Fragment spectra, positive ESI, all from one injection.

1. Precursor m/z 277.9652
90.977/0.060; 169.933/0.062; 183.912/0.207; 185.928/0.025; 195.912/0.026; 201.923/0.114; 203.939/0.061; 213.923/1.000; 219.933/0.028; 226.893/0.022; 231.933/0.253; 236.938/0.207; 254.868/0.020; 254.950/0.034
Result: Likely inorganic or metal-containing ion. Confidence 0.80. Observed at 240 s.

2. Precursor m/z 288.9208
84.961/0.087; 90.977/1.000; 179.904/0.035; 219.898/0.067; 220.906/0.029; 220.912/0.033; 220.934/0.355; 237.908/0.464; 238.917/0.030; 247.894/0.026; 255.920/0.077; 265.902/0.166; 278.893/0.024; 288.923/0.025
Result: Likely inorganic or metal-containing ion. Confidence 0.80. Observed at 241 s.

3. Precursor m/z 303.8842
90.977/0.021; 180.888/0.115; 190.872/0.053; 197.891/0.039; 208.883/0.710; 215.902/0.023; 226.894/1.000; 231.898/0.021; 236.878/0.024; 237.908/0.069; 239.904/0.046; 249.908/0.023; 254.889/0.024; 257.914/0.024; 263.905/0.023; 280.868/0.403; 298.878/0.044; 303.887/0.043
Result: Likely inorganic or metal-containing ion. Confidence 0.80. Observed at 243 s.

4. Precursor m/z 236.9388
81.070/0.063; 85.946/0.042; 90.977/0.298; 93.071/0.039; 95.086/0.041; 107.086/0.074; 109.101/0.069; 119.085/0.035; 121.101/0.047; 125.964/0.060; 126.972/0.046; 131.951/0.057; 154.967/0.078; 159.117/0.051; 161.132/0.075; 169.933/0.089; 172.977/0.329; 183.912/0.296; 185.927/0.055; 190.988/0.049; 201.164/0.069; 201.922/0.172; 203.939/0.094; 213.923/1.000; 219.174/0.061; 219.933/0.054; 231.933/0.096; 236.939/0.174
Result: Likely inorganic or metal-containing ion. Confidence 0.80. Observed at 244 s.

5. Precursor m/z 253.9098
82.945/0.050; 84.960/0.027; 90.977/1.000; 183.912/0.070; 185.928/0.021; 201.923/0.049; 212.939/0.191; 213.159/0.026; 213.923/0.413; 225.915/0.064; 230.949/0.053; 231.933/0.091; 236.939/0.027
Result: Likely inorganic or metal-containing ion. Confidence 0.80. Observed at 245 s.

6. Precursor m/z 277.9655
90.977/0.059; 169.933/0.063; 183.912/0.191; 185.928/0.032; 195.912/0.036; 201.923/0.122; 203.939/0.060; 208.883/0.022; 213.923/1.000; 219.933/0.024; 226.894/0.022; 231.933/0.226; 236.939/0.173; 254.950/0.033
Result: Likely inorganic or metal-containing ion. Confidence 0.80. Observed at 245 s.

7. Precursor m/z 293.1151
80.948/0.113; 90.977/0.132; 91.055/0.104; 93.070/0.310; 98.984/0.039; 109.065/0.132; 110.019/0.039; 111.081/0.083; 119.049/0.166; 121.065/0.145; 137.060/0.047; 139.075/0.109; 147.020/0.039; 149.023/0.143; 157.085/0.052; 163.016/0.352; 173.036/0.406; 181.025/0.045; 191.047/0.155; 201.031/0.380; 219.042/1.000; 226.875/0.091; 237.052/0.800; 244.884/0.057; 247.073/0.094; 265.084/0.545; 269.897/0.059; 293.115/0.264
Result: Ranked ion formulas (unconfirmed): C12H22O6P+, score 0.48. Mass differences fit C2H4 to 265.084, C4H8 to 237.052. Fragments with one fitting formula: 121.065 C8H9O+, 111.081 C7H11O+, 109.065 C7H9O+, 93.070 C7H9+, 91.055 C7H7+. Observed at 246 s.

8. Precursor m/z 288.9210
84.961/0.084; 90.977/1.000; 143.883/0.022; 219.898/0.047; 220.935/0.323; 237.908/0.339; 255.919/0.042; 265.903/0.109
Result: Likely inorganic or metal-containing ion. Confidence 0.80. Observed at 246 s.

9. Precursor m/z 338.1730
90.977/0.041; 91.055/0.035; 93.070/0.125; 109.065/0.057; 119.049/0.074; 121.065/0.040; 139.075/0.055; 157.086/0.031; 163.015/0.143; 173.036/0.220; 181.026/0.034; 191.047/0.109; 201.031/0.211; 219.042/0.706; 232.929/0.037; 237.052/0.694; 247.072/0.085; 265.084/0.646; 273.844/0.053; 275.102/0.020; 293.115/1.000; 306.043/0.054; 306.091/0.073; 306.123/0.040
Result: Ranked ion formulas (unconfirmed): C14H29NO6P+, score 0.30. Mass differences fit C2H7N to 293.115. Fragments with one fitting formula: 109.065 C7H9O+, 93.070 C7H9+. Observed at 247 s.

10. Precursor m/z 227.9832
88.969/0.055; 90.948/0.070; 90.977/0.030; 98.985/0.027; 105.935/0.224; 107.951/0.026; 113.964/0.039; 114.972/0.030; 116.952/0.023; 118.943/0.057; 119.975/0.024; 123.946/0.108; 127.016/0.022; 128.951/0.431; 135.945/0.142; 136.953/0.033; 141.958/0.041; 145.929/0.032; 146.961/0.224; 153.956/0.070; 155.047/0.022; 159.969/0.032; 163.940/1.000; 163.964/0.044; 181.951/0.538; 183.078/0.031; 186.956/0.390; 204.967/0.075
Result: Likely inorganic or metal-containing ion. Confidence 0.80. Observed at 248 s.

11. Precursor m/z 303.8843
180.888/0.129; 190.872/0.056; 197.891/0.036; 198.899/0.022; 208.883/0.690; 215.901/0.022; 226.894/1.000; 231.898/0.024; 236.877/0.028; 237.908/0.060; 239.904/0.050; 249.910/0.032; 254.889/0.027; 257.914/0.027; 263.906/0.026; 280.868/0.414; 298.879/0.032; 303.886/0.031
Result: Likely inorganic or metal-containing ion. Confidence 0.80. Observed at 249 s.

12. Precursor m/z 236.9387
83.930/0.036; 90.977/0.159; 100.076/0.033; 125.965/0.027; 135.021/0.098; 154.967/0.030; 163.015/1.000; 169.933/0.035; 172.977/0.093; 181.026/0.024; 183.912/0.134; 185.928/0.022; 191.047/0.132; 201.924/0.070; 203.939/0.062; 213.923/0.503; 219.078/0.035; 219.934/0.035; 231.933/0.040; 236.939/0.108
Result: Likely inorganic or metal-containing ion. A better scan would help confirm this. Confidence 0.78. Observed at 249 s.

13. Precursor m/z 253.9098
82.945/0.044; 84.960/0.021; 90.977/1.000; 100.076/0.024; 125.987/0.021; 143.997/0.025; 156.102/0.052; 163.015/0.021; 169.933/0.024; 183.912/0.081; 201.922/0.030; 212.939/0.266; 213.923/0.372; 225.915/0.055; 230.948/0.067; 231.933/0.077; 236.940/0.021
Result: Likely inorganic or metal-containing ion. Confidence 0.80. Observed at 250 s.

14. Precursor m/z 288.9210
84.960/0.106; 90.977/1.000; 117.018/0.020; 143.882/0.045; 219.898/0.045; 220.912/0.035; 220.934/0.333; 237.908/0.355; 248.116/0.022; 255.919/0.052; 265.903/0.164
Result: Likely inorganic or metal-containing ion. Confidence 0.80. Observed at 252 s.

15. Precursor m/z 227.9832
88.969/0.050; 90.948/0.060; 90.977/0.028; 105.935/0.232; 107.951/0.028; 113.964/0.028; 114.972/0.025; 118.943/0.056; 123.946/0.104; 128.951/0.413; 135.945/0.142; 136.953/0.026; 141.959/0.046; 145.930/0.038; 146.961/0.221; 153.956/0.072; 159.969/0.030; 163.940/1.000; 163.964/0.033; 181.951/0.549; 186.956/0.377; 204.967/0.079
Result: Likely inorganic or metal-containing ion. Confidence 0.80. Observed at 254 s.

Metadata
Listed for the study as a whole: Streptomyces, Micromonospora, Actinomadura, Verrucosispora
Acquired on: Q Exactive
This injection: extract: ethyl acetate; time: 7 days; strain: PTE-063; material: bacterial culture crude extract; method: Q Exactive, C18, positive mode; medium: medium A1
Project: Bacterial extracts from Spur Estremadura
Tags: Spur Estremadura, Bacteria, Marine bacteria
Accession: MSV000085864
